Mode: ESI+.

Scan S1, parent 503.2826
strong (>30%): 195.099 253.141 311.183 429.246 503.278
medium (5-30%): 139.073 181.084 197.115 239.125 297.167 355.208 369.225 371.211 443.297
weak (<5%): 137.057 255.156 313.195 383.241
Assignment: Tentative formulas, best first: C23H44NaO10+, score 0.17. It comes off at 5.2 min.

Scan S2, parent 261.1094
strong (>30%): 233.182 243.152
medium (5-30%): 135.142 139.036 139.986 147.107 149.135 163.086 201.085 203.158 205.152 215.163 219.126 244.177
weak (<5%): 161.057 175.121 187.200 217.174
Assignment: Best ion formula, uncertain: C13H18NaO4+. This scan alone may not settle the call. It comes off at 5.9 min.

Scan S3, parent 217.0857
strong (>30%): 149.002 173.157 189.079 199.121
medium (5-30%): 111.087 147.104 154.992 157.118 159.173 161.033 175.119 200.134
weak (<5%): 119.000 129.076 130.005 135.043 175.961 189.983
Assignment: The ion is C13H13O3+. This scan alone may not settle the call. Much of the strong signal is not assigned to this ion. It comes off at 6.1 min.

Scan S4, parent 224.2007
strong (>30%): 109.101 [C8H13+ (loss of C6H13NO)] 189.164 [C14H21+ (loss of H2O + NH3)] 207.174 [C14H23O+ (loss of NH3)] 224.201 [precursor]
medium (5-30%): 95.085 [C7H11+ (loss of C7H15NO)] 107.085 [C8H11+ (loss of C6H15NO)] 114.091 [C6H12NO+ (loss of C8H14)] 119.085 [C9H11+ (loss of C5H15NO)] 123.117 [C9H15+ (loss of C5H11NO)] 133.101 137.096 [C9H13O+ (loss of C5H13N)] 147.117 [C11H15+ (loss of C3H11NO)] 149.132 [C11H17+ (loss of C3H9NO)] 150.063 163.148 [C12H19+ (loss of C2H7NO)] 165.055 165.164 [C12H21+ (loss of C2H5NO)] 206.126
Assignment: A weak lead: FA 14:2 amide, C14H25NO, [M+H]+. It comes off at 6.2 min.

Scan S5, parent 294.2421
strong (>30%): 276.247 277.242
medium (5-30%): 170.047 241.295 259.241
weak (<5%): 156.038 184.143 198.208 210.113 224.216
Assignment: Best ion formula, uncertain: C18H32NO2+. This scan alone may not settle the call. It comes off at 6.3 min.

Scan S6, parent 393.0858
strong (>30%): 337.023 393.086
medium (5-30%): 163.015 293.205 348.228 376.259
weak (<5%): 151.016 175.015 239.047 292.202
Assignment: Neutral losses: C4H8 to 337.023. Tentative formulas, best first: C15H23O8P2+, score 0.11. It comes off at 6.5 min.

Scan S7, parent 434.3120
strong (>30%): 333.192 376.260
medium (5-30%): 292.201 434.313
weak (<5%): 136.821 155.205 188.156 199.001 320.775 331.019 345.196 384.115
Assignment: No confident match or formula. It comes off at 6.6 min.

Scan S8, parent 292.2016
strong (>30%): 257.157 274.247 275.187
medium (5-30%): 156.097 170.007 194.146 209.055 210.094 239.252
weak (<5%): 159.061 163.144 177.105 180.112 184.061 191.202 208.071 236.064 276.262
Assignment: Best ion formula, uncertain: C16H26N3O2+. This scan alone may not settle the call. Much of the strong signal is not assigned to this ion. It comes off at 6.6 min.

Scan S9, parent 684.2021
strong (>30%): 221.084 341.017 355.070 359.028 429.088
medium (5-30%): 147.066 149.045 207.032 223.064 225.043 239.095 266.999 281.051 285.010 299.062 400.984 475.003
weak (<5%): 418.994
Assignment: By mass alone: 149.045 C5H9O5+, 147.066 C6H11O4+. It comes off at 6.8 min.

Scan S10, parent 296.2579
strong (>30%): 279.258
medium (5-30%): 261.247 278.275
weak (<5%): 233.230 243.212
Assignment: The ion is C18H34NO2+. This scan alone may not settle the call. Much of the strong signal is not assigned to this ion. It comes off at 6.9 min.

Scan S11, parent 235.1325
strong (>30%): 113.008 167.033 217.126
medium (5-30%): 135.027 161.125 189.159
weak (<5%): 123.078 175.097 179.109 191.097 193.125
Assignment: The ion is C14H19O3+. This scan alone may not settle the call. Much of the strong signal is not assigned to this ion. It comes off at 7.0 min.

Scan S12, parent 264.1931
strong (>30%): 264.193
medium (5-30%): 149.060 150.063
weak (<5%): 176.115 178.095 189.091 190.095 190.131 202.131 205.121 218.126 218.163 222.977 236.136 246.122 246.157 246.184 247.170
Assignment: Best ion formula, uncertain: C14H27NNaO2+. This ion alone may not settle the call. It comes off at 7.0 min.

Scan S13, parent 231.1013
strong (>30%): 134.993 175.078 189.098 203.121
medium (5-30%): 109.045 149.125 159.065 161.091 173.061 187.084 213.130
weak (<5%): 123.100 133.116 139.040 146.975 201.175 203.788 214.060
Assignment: The ion is C14H15O3+. This scan alone may not settle the call. Much of the strong signal is not assigned to this ion. It comes off at 7.1 min.

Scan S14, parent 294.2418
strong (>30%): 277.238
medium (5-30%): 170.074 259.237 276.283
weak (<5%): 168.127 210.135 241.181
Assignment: The ion is C18H32NO2+. This scan alone may not settle the call. It comes off at 7.3 min.

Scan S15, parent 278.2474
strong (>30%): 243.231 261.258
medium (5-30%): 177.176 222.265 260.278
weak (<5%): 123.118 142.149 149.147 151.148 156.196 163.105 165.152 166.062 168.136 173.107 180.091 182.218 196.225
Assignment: The ion is C18H32NO+. This scan alone may not settle the call. Much of the strong signal is not assigned to this ion. It comes off at 7.7 min.

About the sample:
Sample origin: Homo sapiens
Instrument: LTQ Orbitrap Velos
Sample metadata: material: Calu-3 2B4 cells; method: lipidomics, positive mode; time: 12 hours; treatment: MERS-CoV delta16 mutant infection
Title: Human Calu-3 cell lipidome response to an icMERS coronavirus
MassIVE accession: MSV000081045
